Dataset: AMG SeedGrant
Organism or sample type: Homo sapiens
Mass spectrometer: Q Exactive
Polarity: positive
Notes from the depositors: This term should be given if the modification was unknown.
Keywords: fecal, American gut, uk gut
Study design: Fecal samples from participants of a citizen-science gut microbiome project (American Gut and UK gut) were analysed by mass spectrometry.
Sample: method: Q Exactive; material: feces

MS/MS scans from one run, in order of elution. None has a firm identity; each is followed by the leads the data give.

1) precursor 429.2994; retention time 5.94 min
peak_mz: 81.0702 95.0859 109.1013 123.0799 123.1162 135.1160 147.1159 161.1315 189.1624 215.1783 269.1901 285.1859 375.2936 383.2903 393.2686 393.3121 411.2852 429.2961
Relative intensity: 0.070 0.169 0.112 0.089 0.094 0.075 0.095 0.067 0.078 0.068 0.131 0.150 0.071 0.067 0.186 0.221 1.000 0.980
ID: Small ions: 123.1162 C9H15+, 109.1013 C8H13+, 95.0859 C7H11+, 81.0702 C6H9+. No formula scored well. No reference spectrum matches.

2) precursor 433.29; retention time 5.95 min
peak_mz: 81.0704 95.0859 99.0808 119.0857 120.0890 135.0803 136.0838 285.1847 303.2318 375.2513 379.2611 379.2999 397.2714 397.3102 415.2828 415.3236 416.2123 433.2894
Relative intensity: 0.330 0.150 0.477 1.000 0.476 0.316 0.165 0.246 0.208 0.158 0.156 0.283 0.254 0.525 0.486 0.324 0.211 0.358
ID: Small ions: 135.0803 C9H11O+, 119.0857 C9H11+, 99.0808 C6H11O+, 95.0859 C7H11+, 81.0704 C6H9+. No formula scored well. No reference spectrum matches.

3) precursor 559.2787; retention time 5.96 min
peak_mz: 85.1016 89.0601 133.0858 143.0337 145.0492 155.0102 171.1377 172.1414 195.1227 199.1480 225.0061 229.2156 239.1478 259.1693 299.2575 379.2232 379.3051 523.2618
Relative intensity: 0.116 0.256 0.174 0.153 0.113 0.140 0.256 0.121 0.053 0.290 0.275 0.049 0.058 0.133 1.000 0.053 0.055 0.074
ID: Small ions: 171.1377 C10H19O2+, 133.0858 C6H13O3+, 89.0601 C4H9O2+, 85.1016 C6H13+. No formula scored well. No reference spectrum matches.

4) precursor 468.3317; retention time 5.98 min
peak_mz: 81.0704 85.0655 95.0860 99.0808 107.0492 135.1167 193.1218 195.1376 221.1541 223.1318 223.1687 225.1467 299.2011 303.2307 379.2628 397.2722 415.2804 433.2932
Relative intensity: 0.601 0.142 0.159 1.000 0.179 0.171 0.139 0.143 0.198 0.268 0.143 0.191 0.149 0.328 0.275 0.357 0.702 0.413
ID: Small ions: 135.1167 C10H15+, 107.0492 C7H7O+, 99.0808 C6H11O+, 95.0860 C7H11+, 81.0704 C6H9+. No formula scored well. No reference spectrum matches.

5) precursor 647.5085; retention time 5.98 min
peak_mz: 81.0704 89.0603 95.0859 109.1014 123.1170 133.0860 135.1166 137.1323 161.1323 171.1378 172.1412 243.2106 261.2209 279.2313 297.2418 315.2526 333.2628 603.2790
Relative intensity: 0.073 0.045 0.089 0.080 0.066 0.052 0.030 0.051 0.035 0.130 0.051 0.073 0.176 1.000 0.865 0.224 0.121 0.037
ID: Small ions: 171.1378 C10H19O2+, 137.1323 C10H17+, 133.0860 C6H13O3+, 123.1170 C9H15+, 109.1014 C8H13+, 95.0859 C7H11+, 81.0704 C6H9+. No formula scored well. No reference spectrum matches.

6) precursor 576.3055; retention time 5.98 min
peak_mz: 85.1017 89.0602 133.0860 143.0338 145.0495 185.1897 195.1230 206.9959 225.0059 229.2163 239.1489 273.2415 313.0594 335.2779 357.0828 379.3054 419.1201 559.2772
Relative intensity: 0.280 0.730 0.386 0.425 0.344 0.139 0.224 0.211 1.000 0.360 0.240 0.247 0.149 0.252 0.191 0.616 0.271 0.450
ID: Small ions: 145.0495 C6H9O4+, 143.0338 C6H7O4+, 133.0860 C6H13O3+, 89.0602 C4H9O2+, 85.1017 C6H13+. No formula scored well. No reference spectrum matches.

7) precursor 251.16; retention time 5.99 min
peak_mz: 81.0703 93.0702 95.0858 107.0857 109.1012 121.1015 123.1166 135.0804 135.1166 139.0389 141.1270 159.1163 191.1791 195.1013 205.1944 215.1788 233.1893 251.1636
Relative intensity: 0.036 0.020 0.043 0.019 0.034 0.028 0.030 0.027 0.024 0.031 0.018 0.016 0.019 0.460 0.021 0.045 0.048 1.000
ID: Small ions: 123.1166 C9H15+, 109.1012 C8H13+, 81.0703 C6H9+. No formula scored well. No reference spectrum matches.

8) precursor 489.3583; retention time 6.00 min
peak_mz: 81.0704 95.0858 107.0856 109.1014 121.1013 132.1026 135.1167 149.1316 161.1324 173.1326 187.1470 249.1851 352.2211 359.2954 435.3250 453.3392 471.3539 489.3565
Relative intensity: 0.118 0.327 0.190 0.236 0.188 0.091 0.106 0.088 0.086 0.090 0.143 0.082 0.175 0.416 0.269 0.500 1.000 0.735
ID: Small ions: 173.1326 C13H17+, 161.1324 C12H17+, 135.1167 C10H15+, 121.1013 C9H13+, 109.1014 C8H13+, 107.0856 C8H11+, 95.0858 C7H11+, 81.0704 C6H9+. No formula scored well. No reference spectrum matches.

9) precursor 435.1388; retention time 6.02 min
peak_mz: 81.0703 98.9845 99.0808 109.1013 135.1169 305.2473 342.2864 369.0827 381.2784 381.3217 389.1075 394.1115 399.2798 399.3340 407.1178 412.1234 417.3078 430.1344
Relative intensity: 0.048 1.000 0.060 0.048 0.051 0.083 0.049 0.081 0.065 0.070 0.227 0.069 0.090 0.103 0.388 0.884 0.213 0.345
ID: Small ions: 135.1169 C10H15+, 99.0808 C6H11O+. No formula scored well. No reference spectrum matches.

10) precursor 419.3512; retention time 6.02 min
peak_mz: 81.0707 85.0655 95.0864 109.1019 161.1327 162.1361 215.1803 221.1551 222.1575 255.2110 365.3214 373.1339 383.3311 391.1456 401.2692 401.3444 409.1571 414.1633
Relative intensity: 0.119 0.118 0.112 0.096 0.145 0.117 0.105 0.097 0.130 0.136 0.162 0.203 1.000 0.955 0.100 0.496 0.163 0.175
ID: Small ions: 161.1327 C12H17+. No formula scored well. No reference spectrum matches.

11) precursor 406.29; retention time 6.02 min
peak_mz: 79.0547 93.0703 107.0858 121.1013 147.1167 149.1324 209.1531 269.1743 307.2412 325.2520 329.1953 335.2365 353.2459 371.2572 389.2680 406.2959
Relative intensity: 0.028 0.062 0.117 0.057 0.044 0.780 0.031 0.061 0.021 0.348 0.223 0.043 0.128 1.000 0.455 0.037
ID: Small ions: 149.1324 C11H17+, 121.1013 C9H13+, 107.0858 C8H11+, 93.0703 C7H9+. No formula scored well. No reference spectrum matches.

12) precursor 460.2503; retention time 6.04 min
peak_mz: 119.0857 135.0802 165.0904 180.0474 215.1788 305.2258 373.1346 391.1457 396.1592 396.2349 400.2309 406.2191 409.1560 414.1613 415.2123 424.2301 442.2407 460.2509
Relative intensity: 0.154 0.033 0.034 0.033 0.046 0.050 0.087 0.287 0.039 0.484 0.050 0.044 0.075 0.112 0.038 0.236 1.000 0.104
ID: Small ions: 119.0857 C9H11+. No formula scored well. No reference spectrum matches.

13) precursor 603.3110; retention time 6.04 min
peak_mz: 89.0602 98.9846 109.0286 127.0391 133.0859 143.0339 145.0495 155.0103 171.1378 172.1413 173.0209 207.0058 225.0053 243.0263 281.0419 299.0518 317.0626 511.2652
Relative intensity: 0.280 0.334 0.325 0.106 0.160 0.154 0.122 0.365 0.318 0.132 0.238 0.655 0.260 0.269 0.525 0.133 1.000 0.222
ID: Small ions: 171.1378 C10H19O2+, 145.0495 C6H9O4+, 143.0339 C6H7O4+, 133.0859 C6H13O3+, 127.0391 C6H7O3+, 109.0286 C6H5O2+, 89.0602 C4H9O2+. No formula scored well. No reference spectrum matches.

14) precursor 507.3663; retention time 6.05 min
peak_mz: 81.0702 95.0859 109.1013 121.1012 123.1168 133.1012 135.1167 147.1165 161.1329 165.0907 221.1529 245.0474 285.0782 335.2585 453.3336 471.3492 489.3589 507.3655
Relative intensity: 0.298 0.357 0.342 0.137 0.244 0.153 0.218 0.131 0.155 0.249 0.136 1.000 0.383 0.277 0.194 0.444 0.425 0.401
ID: Small ions: 161.1329 C12H17+, 147.1165 C11H15+, 135.1167 C10H15+, 133.1012 C10H13+, 123.1168 C9H15+, 121.1012 C9H13+, 109.1013 C8H13+, 95.0859 C7H11+, 81.0702 C6H9+. No formula scored well. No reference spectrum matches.

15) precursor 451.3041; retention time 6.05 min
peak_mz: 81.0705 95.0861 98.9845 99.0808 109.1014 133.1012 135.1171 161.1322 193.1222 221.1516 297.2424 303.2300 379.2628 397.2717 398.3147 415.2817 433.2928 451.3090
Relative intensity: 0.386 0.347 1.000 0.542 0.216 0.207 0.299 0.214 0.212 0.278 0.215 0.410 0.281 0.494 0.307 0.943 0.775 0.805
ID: Small ions: 161.1322 C12H17+, 135.1171 C10H15+, 133.1012 C10H13+, 109.1014 C8H13+, 99.0808 C6H11O+, 95.0861 C7H11+, 81.0705 C6H9+. No formula scored well. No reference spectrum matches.
